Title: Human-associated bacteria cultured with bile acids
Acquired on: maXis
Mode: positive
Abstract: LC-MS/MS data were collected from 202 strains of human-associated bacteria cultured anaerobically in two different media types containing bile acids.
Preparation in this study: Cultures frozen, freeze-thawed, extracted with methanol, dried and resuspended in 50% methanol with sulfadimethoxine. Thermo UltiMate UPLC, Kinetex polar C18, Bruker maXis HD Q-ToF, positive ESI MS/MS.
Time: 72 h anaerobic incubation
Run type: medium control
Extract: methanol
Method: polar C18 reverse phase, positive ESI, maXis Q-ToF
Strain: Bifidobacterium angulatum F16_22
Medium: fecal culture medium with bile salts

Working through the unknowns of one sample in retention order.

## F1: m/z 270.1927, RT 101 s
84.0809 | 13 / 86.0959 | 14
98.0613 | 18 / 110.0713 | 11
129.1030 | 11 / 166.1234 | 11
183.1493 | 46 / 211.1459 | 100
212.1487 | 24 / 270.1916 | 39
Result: Ion C12H24N5O2+, likely [M+H]+ of C12H23N5O2; structure open.

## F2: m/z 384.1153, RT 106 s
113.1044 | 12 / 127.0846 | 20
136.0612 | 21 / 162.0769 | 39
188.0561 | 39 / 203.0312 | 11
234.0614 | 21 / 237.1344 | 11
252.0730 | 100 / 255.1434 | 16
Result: [M+H]+ of C14H17N5O8; best candidate, uncertain: S-N6-succinyladenosine, O=C(O)CC(Nc1ncnc2c1ncn2C1OC(CO)C(O)C1O)C(=O)O. Likely class: Purine nucleosides. (p = 0.57).
Peak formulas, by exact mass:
- 237.1344 C11H17N4O2+
- 252.0730 C9H10N5O4+
Structure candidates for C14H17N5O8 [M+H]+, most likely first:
- 57% S-N6-succinyladenosine, O=C(O)CC(Nc1ncnc2c1ncn2C1OC(CO)C(O)C1O)C(=O)O
- 43% other

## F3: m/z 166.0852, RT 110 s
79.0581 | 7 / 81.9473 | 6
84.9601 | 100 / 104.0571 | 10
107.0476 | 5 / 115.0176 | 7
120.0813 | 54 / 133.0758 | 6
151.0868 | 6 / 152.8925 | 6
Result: Best ion formula, uncertain: C9H12NO2+. This spectrum alone may not be enough to confirm it. Much of the strong signal is not assigned to this ion.

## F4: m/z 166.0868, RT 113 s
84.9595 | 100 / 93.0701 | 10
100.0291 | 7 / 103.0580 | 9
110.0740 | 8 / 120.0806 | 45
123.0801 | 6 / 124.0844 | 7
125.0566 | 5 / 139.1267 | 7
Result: Ion formula C9H12NO2+; adduct and structure open. May be an in-source fragment. Much of the strong signal is not assigned to this ion.

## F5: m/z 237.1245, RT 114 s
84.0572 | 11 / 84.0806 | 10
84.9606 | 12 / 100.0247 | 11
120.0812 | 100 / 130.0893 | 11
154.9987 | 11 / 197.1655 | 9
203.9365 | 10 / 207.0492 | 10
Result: Ion C12H17N2O3+, likely [M+H]+ of C12H16N2O3; structure open. This scan alone may not settle the call. (p = 0.89).
Peak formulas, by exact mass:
- 84.0806 C5H10N+
- 120.0812 C8H10N+
Structure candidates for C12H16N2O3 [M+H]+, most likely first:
- 20% beta-Ala-Phe, NCCC(=O)NC(Cc1ccccc1)C(=O)O
- 19% Ala-phe, CC(N)C(=O)NC(Cc1ccccc1)C(=O)O
- 61% other

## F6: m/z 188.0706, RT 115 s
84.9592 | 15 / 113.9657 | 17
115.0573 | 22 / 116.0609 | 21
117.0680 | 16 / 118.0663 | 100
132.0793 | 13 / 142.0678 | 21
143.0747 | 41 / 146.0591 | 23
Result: Ion formula C11H10NO2+; adduct and structure open.

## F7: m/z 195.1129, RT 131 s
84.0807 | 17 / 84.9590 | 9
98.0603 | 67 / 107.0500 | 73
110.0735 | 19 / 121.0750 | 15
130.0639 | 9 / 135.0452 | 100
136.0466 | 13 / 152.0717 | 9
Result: Best ion formula, uncertain: C10H15N2O2+. (p = 0.80).
Peak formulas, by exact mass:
- 84.0807 C5H10N+
- 98.0603 C5H8NO+ loss of C5H7NO
- 107.0500 C7H7O+ loss of C3H8N2O

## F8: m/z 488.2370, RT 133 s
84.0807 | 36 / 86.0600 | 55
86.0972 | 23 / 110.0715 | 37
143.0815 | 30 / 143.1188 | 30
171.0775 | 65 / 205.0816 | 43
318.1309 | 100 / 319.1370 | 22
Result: Ion C20H34N5O9+, likely [M+H]+ of C20H33N5O9; structure open. (p = 0.72).
Peak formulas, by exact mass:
- 84.0807 C5H10N+
- 86.0600 C4H8NO+
- 86.0972 C5H12N+
- 110.0715 C5H8N3+
- 143.0815 C6H11N2O2+
- 143.1188 C7H15N2O+
- 205.0816 C7H13N2O5+
Structure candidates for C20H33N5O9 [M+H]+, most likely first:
- 25% CC(C)CC(NC(=O)CN)C(=O)N1CC(O)CC1C(=O)NCC(=O)NC(CCC(=O)O)C(=O)O
- 3% CCC(C)C(NC(=O)CN)C(=O)N1CC(O)CC1C(=O)NCC(=O)NC(CCC(=O)O)C(=O)O (in silico)
- 72% other

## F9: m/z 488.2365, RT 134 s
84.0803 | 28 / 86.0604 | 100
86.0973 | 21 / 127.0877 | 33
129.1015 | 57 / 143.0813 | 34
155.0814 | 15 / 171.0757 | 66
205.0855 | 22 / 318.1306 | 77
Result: Ion C20H34N5O9+, likely [M+H]+ of C20H33N5O9; structure open. (p = 0.73).
Peak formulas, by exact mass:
- 84.0803 C5H10N+
- 86.0604 C4H8NO+
- 86.0973 C5H12N+
- 129.1015 C6H13N2O+
- 143.0813 C6H11N2O2+
- 155.0814 C7H11N2O2+
- 171.0757 C7H11N2O3+
- 205.0855 C12H13O3+
- 318.1306 C12H20N3O7+
Structure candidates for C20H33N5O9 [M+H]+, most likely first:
- 25% CC(C)CC(NC(=O)CN)C(=O)N1CC(O)CC1C(=O)NCC(=O)NC(CCC(=O)O)C(=O)O
- 3% CCC(C)C(NC(=O)CN)C(=O)N1CC(O)CC1C(=O)NCC(=O)NC(CCC(=O)O)C(=O)O (in silico)
- 72% other

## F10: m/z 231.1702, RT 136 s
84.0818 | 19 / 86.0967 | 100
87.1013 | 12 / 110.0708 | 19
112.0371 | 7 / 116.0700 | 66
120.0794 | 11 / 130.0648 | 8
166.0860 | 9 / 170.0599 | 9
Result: Ion C11H23N2O3+, likely [M+H]+ of C11H22N2O3; structure open. Likely class: Carboxylic acids and derivatives. (p = 0.79).
Peak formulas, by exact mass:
- 86.0967 C5H12N+
- 116.0700 C5H10NO2+

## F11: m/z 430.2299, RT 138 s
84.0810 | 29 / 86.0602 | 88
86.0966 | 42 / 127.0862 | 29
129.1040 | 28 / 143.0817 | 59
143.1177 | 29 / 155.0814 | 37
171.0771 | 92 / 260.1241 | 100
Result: Best ion formula, uncertain: C18H32N5O7+. (p = 0.58).
Peak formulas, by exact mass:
- 84.0810 C5H10N+
- 86.0602 C4H8NO+
- 86.0966 C5H12N+
- 127.0862 C6H11N2O+
- 143.0817 C6H11N2O2+
- 143.1177 C7H15N2O+
- 155.0814 C7H11N2O2+
- 171.0771 C7H11N2O3+
- 260.1241 C10H18N3O5+

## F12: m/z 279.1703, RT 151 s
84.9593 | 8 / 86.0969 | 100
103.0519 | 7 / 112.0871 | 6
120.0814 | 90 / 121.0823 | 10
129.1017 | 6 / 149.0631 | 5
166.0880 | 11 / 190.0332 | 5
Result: Ion C15H23N2O3+, likely [M+H]+ of C15H22N2O3; structure open. This scan alone may not settle the call. (p = 0.79).
Peak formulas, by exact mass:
- 86.0969 C5H12N+
- 120.0814 C8H10N+
- 129.1017 C6H13N2O+
Structure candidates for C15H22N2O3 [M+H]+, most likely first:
- 8% H-Leu-Phe-OH, CC(C)CC(N)C(=O)NC(Cc1ccccc1)C(=O)O
- 7% H-Ile-Phe, CCC(C)C(N)C(=O)NC(Cc1ccccc1)C(=O)O
- 85% other

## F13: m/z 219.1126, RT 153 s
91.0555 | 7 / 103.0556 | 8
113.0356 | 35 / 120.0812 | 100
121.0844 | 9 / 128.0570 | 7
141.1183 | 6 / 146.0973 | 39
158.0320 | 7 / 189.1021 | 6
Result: Ion C12H15N2O2+, likely [M+H]+ of C12H14N2O2; structure open. Likely class: Carboxylic acids and derivatives. This scan alone may not settle the call. (p = 0.92).
Peak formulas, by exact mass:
- 120.0812 C8H10N+ loss of C4H5NO2
- 146.0973 C10H12N+ loss of C2H3NO2
- 189.1021 C11H13N2O+ loss of CH2O
Structure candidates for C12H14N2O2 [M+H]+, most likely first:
- 23% Cyclo(L-Phe-Ala), CC1NC(=O)C(Cc2ccccc2)NC1=O
- 77% other

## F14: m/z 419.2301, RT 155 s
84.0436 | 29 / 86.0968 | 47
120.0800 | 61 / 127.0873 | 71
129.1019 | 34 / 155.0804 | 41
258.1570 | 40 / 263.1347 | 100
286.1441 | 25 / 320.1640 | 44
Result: Ion C21H31N4O5+, likely [M+H]+ of C21H30N4O5; structure open. This scan alone may not settle the call. (p = 0.75).
Peak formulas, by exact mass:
- 84.0436 C4H6NO+
- 86.0968 C5H12N+
- 120.0800 C8H10N+
- 127.0873 C6H11N2O+
- 129.1019 C6H13N2O+
- 263.1347 C9H19N4O5+
- 286.1441 C17H20NO3+
- 320.1640 C19H20N4O+•

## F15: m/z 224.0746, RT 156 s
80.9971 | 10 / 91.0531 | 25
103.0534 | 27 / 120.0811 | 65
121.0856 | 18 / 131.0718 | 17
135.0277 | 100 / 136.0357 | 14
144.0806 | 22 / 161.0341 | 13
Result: Ion formula C11H14NO2S+; adduct and structure open. This scan alone may not settle the call.
